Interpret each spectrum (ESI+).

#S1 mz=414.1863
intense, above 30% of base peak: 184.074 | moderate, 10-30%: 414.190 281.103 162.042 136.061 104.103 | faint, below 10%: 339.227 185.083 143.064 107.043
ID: Tentatively the lipid LPC 8:1;O2 (C16H32NO9P, [M+H]+). This scan alone may not settle the call. Elutes at 2.3 min.
Peaks:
- 136.061 C4H10NO4+
- 281.103 C14H17O6+ (C2H16NO3P lost)
- 414.190 C16H33NO9P+ (precursor)

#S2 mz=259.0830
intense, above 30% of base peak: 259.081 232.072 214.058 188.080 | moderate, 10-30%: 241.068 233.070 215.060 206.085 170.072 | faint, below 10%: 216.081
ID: Ion C12H11N4O3+, likely [M+H]+ of C12H10N4O3; structure open. This scan alone may not settle the call. Elutes at 2.6 min.
Peaks:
- 170.072 C10H8N3+ (C2H3NO3 lost)
- 188.080 C10H10N3O+ (C2HNO2 lost)
- 232.072 C11H10N3O3+ (HCN lost)
- 259.081 C12H11N4O3+ (precursor)
Structure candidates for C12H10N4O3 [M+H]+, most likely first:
- 8-methoxy-7-methyl-1H-benzo[g]pteridine-2,4-dione, COc1cc2nc3[nH]c(=O)[nH]c(=O)c3nc2cc1C, p=0.09
- 11-hydroxylumichrome, Cc1cc2nc3[nH]c(=O)[nH]c(=O)c3nc2cc1CO, p=0.06
- something else, p=0.85

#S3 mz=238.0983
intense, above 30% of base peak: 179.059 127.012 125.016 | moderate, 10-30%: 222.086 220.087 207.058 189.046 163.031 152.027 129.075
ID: [M+H]+ of C13H16ClNO; best candidate, uncertain: Ketamine, CNC1(c2ccccc2Cl)CCCCC1=O. This scan alone may not settle the call. Elutes at 2.8 min.
Peaks:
- 125.016 C7H6Cl+ (C6H11NO lost)
- 152.027 C8H7ClN+ (C5H10O lost)
- 163.031 C10H8Cl+ (C3H9NO lost)
- 189.046 C12H10Cl+ (CH7NO lost)
- 207.058 C12H12ClO+ (CH5N lost)
- 220.087 C13H15ClN+ (H2O lost)
Structure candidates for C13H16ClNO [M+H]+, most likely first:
- Ketamine, CNC1(c2ccccc2Cl)CCCCC1=O, p=0.61
- 1-(2-chlorophenyl)-2-methyliminocyclohexan-1-ol, CN=C1CCCCC1(O)c1ccccc1Cl, p=0.15
- 2-(2-chlorophenyl)-3-(methylamino)cyclohexan-1-one, CNC1CCCC(=O)C1c1ccccc1Cl, p=0.04
- something else, p=0.20

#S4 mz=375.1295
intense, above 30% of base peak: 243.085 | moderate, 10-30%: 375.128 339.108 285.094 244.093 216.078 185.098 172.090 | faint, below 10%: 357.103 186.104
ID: Ion C17H19N4O6+, likely [M+H]+ of C17H18N4O6; structure open. This scan alone may not settle the call. Elutes at 2.9 min.
Peaks:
- 244.093 C9H14N3O5+ (C8H5NO lost)
- 339.108 C17H15N4O4+ (2 H2O lost)
- 375.128 C17H19N4O6+ (precursor)
Structure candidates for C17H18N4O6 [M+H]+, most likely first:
- 1-(a-ribofuranosyl)-lumichrome, Cc1cc2nc3c(=O)[nH]c(=O)n(C4OC(CO)C(O)C4O)c3nc2cc1C, p=0.17
- Cc1cc2nc3c(=O)[nH]c(=O)nc-3n(C3OC(CO)C(O)C3O)c2cc1C, p=0.04
- Vitamin B2 aldehyde, Cc1cc2nc3c(=O)[nH]c(=O)nc-3n(CC(O)C(O)C(O)C=O)c2cc1C, p=0.04
- Cc1cc2nc3c(=O)n(C4OC(CO)C(O)C4O)c(=O)nc-3[nH]c2cc1C (in silico), p=0.03
- Cc1cc2nc3c(=O)[nH]c(=O)nc-3n(CC3OC(O)C(O)C3O)c2cc1C, p=0.03
- something else, p=0.69

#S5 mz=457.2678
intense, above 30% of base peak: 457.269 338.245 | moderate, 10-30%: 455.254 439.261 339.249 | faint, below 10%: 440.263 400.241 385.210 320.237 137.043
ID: Precursor loses H2O to 439.261. Tentative formulas, best first: C26H37N2O5+ 0.67. If right, neutral C26H36N2O5, [M+H]+. If C26H37N2O5+: main product ions: 439.261 C26H35N2O4+, 385.210 C22H29N2O4+, 338.245 C23H32NO+, 320.237 C23H30N+, 137.043 C4H9O5+. Elutes at 3.1 min.

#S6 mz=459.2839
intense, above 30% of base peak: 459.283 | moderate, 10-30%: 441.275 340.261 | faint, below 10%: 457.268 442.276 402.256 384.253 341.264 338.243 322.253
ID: Precursor loses H2O to 441.275, C2H5NO2 to 384.253. Elutes at 3.1 min.

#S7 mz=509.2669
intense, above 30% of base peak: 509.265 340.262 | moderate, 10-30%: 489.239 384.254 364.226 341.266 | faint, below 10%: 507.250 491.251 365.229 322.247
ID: Tentative formulas, best first: C26H41N2O6S+ 0.37. Elutes at 3.1 min.

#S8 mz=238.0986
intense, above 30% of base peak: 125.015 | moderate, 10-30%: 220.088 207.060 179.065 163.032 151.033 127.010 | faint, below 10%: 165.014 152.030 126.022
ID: [M+H]+ of C13H16ClNO; best candidate, uncertain: Ketamine, CNC1(c2ccccc2Cl)CCCCC1=O. This scan alone may not settle the call. Elutes at 3.3 min.
Peaks:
- 125.015 C7H6Cl+ (C6H11NO lost)
- 163.032 C10H8Cl+ (C3H9NO lost)
- 220.088 C13H15ClN+ (H2O lost)
Structure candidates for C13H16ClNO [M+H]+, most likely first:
- Ketamine, CNC1(c2ccccc2Cl)CCCCC1=O, p=0.54
- something else, p=0.46

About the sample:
Source given for the study: animalia
MS platform: maXis
Preparation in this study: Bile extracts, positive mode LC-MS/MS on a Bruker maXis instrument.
Method: positive mode LC-MS/MS, maXis
Material: bile
Data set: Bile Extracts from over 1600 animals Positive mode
